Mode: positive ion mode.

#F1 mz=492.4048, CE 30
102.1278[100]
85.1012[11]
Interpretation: Ion formula probably C30H54NO4+. Eluted at 8.8 min.
Fragment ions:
- m/z 85.1012 C6H13+
- m/z 102.1278 C6H16N+

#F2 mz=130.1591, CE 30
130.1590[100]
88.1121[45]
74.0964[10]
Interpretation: Composition C8H20N+; not identified further. Likely class: Organonitrogen compounds. Eluted at 8.8 min.
Fragment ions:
- m/z 74.0964 C4H12N+
- m/z 88.1121 C5H14N+
- m/z 130.1590 C8H20N+ precursor

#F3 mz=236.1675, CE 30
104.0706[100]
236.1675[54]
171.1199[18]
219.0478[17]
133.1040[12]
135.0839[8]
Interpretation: Low-mass fragments fit 104.0706 C4H10NO2+. Candidate ion formulas, none certain: C11H26NO2S+ 0.42. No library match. Eluted at 8.9 min.

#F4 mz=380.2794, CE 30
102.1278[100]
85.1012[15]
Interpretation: Composition C22H38NO4+; not identified further. Eluted at 8.9 min.
Fragment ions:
- m/z 85.1012 C6H13+
- m/z 102.1278 C6H16N+

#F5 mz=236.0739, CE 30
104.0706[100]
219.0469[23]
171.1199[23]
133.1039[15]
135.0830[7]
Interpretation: Low-mass fragments fit 104.0706 C4H10NO2+. Candidate ion formulas, none certain: C6H15NNaO7+ 0.15. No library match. The spectrum may be mixed. Eluted at 8.9 min.

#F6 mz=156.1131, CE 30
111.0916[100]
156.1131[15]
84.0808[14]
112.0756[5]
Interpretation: Ion C7H14N3O+, likely [M+H]+ of C7H13N3O; structure open. Likely class: Carboxylic acids and derivatives. Eluted at 9.0 min.
Fragment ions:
- m/z 84.0808 C5H10N+
- m/z 111.0916 C6H11N2+
- m/z 112.0756 C6H10NO+
- m/z 156.1131 C7H14N3O+ precursor

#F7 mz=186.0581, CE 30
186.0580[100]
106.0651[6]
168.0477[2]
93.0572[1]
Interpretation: Ion formula probably C8H12NO2S+. The call may need more than this one scan. Eluted at 9.0 min.
Fragment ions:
- m/z 93.0572 C6H7N+•
- m/z 106.0651 C7H8N+
- m/z 168.0477 C8H10NOS+
- m/z 186.0580 C8H12NO2S+ precursor

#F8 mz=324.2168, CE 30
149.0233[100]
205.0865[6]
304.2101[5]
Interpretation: Ion C18H30NO4+, likely [M+NH4]+ of C18H26O4; structure open. Likely class: Benzene and substituted derivatives. Eluted at 9.0 min.
Structure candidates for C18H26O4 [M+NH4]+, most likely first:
- 12% 1-O-butyl 2-O-hexyl benzene-1,2-dicarboxylate, CCCCCCOC(=O)c1ccccc1C(=O)OCCCC
- 88% not listed
Fragment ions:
- m/z 149.0233 C8H5O3+

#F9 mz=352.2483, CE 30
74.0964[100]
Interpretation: Ion formula probably C20H34NO4+. Eluted at 9.0 min.
Fragment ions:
- m/z 74.0964 C4H12N+

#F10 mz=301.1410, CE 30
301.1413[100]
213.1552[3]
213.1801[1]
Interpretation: Composition C16H22NaO4+; not identified further. A better scan would help confirm this. Eluted at 9.0 min.

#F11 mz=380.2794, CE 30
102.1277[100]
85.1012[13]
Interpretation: Ion formula probably C22H38NO4+. Eluted at 9.1 min.
Fragment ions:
- m/z 85.1012 C6H13+
- m/z 102.1277 C6H16N+

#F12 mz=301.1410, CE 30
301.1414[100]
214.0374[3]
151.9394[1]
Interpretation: Composition C16H22NaO4+; not identified further. Another ion of the same compound would help confirm this. Eluted at 9.1 min.

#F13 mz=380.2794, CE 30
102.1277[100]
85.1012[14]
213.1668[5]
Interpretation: Ion formula probably C22H38NO4+. Eluted at 9.1 min.
Fragment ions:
- m/z 85.1012 C6H13+
- m/z 102.1277 C6H16N+

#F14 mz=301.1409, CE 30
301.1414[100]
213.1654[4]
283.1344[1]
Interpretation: Composition C16H22NaO4+; not identified further. Another ion of the same compound would help confirm this. Eluted at 9.2 min.

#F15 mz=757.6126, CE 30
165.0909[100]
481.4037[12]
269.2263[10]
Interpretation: Candidate ion formulas, none certain: C51H81O4+ 0.82. Top candidate: [M+H]+ of C51H80O4. Assuming C51H81O4+: fragment formulas: 481.4037 C33H53O2+, 269.2263 C20H29+, 165.0909 C10H13O2+. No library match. Eluted at 9.2 min.

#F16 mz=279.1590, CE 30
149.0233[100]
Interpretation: Tentatively Dibutyl phthalate, CCCCOC(=O)c1ccccc1C(=O)OCCCC or a related isomer (C16H22O4, [M+H]+). Likely class: Benzene and substituted derivatives. Eluted at 9.2 min.
Structure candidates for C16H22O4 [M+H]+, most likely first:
- 44% Dibutyl phthalate, CCCCOC(=O)c1ccccc1C(=O)OCCCC
- 5% Diisobutyl phthalate, CC(C)COC(=O)c1ccccc1C(=O)OCC(C)C
- 4% Octyl hydrogen phthalate, CCCCCCCCOC(=O)c1ccccc1C(=O)O
- 47% not listed
Fragment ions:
- m/z 149.0233 C8H5O3+

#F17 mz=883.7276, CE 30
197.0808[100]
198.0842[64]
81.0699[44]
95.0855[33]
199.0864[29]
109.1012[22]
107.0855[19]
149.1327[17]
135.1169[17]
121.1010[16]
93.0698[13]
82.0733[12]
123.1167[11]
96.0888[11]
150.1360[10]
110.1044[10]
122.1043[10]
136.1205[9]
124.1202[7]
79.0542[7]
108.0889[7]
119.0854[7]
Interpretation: Low-mass fragments fit 149.1327 C11H17+, 135.1169 C10H15+, 123.1167 C9H15+, 121.1010 C9H13+, 119.0854 C9H11+, 109.1012 C8H13+, 107.0855 C8H11+, 95.0855 C7H11+, 93.0698 C7H9+, 81.0699 C6H9+, 79.0542 C6H7+. No formula scored well. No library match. Eluted at 9.3 min.

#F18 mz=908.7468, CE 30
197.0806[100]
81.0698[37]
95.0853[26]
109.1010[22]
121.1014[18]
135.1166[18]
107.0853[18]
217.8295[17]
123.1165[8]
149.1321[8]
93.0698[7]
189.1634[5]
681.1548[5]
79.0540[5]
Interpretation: Low-mass fragments fit 149.1321 C11H17+, 135.1166 C10H15+, 123.1165 C9H15+, 121.1014 C9H13+, 109.1010 C8H13+, 107.0853 C8H11+, 95.0853 C7H11+, 93.0698 C7H9+, 81.0698 C6H9+. No formula scored well. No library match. Eluted at 9.3 min.

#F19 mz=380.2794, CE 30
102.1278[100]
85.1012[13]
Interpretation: Composition C22H38NO4+; not identified further. Eluted at 9.4 min.
Fragment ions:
- m/z 85.1012 C6H13+
- m/z 102.1278 C6H16N+

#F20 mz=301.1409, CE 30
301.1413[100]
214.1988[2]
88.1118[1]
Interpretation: Composition C16H22NaO4+; not identified further. Another ion of the same compound would help confirm this. Eluted at 9.5 min.

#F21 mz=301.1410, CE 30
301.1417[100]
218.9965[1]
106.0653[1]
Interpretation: Composition C16H22NaO4+; not identified further. Another ion of the same compound would help confirm this. Eluted at 9.6 min.

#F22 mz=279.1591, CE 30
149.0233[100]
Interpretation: Tentatively Dibutyl phthalate, CCCCOC(=O)c1ccccc1C(=O)OCCCC or a related isomer (C16H22O4, [M+H]+). Likely class: Benzene and substituted derivatives. Eluted at 9.6 min.
Structure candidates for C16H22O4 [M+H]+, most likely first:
- 44% Dibutyl phthalate, CCCCOC(=O)c1ccccc1C(=O)OCCCC
- 7% Diisobutyl phthalate, CC(C)COC(=O)c1ccccc1C(=O)OCC(C)C
- 5% Octyl hydrogen phthalate, CCCCCCCCOC(=O)c1ccccc1C(=O)O
- 44% not listed
Fragment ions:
- m/z 149.0233 C8H5O3+

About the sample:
Sample origin: Homo sapiens
Acquired on: Thermo Q Exactive HF hybrid Orbitrap
Time: 12 days
Treatment: fatty acid supplementation
Genotype: HADHA mutant
Mass range: lowmz
Method: reversed phase C18, positive mode
Material: iPSC-derived cardiomyocytes
Title: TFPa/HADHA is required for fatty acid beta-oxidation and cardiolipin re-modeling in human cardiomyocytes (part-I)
